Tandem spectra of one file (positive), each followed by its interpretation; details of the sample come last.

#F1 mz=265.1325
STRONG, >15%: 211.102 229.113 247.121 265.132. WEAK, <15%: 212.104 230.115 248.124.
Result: Mass differences fit H2O to 247.121, 3 H2O to 211.102. Formula: undetermined. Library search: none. Elutes at 6.1 min.

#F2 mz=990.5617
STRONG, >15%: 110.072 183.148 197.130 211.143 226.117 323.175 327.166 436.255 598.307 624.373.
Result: Formula: undetermined. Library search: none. Elutes at 5.4 min.

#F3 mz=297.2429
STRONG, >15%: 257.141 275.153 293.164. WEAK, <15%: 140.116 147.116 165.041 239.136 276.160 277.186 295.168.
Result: Composition C18H33O3+; not identified further. This scan alone may not settle the call. Much of the strong signal is not assigned to this ion. Elutes at 7.0 min.

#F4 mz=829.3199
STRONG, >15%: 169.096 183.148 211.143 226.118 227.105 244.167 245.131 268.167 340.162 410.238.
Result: Formula: undetermined. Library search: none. Elutes at 4.9 min.

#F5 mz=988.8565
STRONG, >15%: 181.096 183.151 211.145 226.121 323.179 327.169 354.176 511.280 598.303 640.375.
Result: Formula: undetermined. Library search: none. Elutes at 5.6 min.

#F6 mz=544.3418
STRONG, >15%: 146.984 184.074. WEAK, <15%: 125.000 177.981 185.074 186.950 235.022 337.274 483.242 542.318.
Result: Tentatively the lipid LPC 20:4 (C28H50NO7P, [M+H]+). This scan alone may not settle the call. (p = 0.51). Elutes at 6.3 min.
Peak assignments: 337.274 C21H37O3+; 184.074 C5H15NO4P+; 146.984 C4H4O4P+; 125.000 C2H6O4P+

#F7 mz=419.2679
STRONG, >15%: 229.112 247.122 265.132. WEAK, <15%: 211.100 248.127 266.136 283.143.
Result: Formula candidates: C19H39N4O4S+ (score 0.29, explains 79%). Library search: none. Elutes at 6.1 min.

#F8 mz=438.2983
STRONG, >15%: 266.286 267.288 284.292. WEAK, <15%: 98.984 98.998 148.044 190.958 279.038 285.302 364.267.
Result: Probably LPE O-16:1, C21H44NO6P, as [M+H]+. This scan alone may not settle the call. (p = 0.71). Elutes at 6.6 min.
Peak assignments: 266.286 C18H36N+; 98.984 H4O4P+

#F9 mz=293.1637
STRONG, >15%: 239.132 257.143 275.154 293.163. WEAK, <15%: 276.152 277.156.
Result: Mass differences fit H2O to 275.154. Formula candidates: C19H21N2O+ (score 0.92, explains 39%). If right, neutral C19H20N2O, [M+H]+. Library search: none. Elutes at 7.0 min.

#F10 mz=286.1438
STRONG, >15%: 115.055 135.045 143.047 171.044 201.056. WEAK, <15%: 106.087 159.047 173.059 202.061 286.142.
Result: Composition C17H20NO3+; not identified further. This scan alone may not settle the call. Elutes at 5.5 min.

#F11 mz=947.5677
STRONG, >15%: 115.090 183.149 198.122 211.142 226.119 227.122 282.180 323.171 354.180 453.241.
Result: Formula: undetermined. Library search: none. Elutes at 5.1 min.

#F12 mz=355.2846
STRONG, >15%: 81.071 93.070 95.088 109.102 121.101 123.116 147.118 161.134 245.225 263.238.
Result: Composition C21H39O4+; not identified further. This scan alone may not settle the call. Elutes at 7.5 min.

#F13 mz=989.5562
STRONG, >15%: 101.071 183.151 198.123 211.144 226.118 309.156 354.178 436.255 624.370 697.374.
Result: By mass alone: 101.071 C4H9N2O+. Formula: undetermined. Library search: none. Elutes at 5.4 min.

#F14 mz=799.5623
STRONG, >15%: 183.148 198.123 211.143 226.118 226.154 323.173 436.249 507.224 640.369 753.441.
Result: Formula: undetermined. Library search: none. Elutes at 5.0 min.

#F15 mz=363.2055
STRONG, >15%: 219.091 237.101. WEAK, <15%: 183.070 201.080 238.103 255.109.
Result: Formula candidates: C15H31N4O4S+ (score 0.11, explains 76%). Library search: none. Elutes at 5.1 min.

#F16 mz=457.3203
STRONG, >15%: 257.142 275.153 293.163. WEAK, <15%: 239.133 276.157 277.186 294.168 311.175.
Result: Formula candidates: C23H45N4O3S+ (score 0.09, explains 74%). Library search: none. Elutes at 6.9 min.

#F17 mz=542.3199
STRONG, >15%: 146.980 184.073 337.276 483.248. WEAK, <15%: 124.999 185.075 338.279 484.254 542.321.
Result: Best ion formula, uncertain: C26H50NNaO7P+. Likely class: Glycerophospholipids. (p = 0.87). Elutes at 6.2 min.
Peak assignments: 542.321 C26H50NNaO7P+ precursor; 483.248 C23H41NaO7P+ (C3H9N lost)

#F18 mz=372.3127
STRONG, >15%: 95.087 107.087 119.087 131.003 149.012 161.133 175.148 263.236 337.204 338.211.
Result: Best ion formula, uncertain: C21H42NO4+. This scan alone may not settle the call. Much of the strong signal is not assigned to this ion. Elutes at 7.6 min.

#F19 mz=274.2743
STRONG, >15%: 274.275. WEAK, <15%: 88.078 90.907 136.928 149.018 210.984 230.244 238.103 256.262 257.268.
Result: Composition C16H36NO2+; not identified further. Elutes at 5.3 min.

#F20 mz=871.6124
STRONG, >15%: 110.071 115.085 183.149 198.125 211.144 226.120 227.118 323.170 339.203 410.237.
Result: By mass alone: 110.071 C5H8N3+. Possible markers: 110.071 (histidine immonium). Formula: undetermined. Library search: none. Elutes at 5.1 min.

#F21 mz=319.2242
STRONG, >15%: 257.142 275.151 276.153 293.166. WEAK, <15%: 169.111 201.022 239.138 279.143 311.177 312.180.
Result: Composition C18H32NaO3+; not identified further. This ion alone may not settle the call. Much of the strong signal is not assigned to this ion. Elutes at 7.0 min.

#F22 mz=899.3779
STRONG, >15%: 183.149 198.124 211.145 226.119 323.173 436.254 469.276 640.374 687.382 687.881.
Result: Formula: undetermined. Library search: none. Elutes at 5.0 min.

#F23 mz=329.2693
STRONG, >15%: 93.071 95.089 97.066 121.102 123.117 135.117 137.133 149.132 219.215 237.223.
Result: Ion C19H37O4+, likely [M+H]+ of C19H36O4; structure open. This scan alone may not settle the call. (p = 0.82). Elutes at 7.3 min.
Peak assignments: 149.132 C11H17+; 137.133 C10H17+; 135.117 C10H15+; 123.117 C9H15+; 121.102 C9H13+; 97.066 C6H9O+

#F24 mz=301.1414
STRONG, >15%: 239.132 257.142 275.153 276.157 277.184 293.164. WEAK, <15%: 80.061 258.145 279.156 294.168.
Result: Composition C16H22NaO4+; not identified further. This ion alone may not settle the call. Much of the strong signal is not assigned to this ion. Elutes at 6.9 min.

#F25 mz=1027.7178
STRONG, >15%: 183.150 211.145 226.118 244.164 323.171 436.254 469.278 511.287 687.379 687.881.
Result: Formula: undetermined. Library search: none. Elutes at 5.0 min.

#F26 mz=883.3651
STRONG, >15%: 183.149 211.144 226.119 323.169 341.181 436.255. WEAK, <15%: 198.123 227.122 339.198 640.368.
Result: Formula: undetermined. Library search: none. Elutes at 5.0 min.

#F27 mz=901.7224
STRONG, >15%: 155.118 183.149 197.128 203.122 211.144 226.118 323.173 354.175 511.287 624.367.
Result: By mass alone: 155.118 C8H15N2O+. Formula: undetermined. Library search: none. Elutes at 5.2 min.

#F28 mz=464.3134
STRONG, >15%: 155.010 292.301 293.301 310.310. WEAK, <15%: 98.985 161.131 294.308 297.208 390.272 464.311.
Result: Tentatively the lipid LPE O-18:2 (C23H46NO6P, [M+H]+). This scan alone may not settle the call. (p = 0.55). Elutes at 6.8 min.
Peak assignments: 464.311 C23H47NO6P+ precursor; 310.310 C20H40NO+; 292.301 C20H38N+; 155.010 C3H8O5P+; 98.985 H4O4P+

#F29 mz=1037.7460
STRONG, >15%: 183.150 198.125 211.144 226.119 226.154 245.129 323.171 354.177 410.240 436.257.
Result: Formula: undetermined. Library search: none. Elutes at 5.0 min.

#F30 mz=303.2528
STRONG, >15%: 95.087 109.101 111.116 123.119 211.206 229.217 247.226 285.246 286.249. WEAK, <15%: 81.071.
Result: Composition C17H35O4+; not identified further. This scan alone may not settle the call. (p = 0.97). Elutes at 7.1 min.
Peak assignments: 247.226 C14H31O3+ (C3H4O lost); 229.217 C14H29O2+ (C3H6O2 lost); 211.206 C14H27O+ (C3H8O3 lost); 111.116 C8H15+; 109.101 C8H13+; 81.071 C6H9+

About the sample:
Sample origin: Homo sapiens
Instrument: maXis
Sample: clinical group: healthy; extract: methanol-water (4:1); material: breast milk; method: positive ESI, C18 RP-UPLC, maXis Impact, 10 uL injection
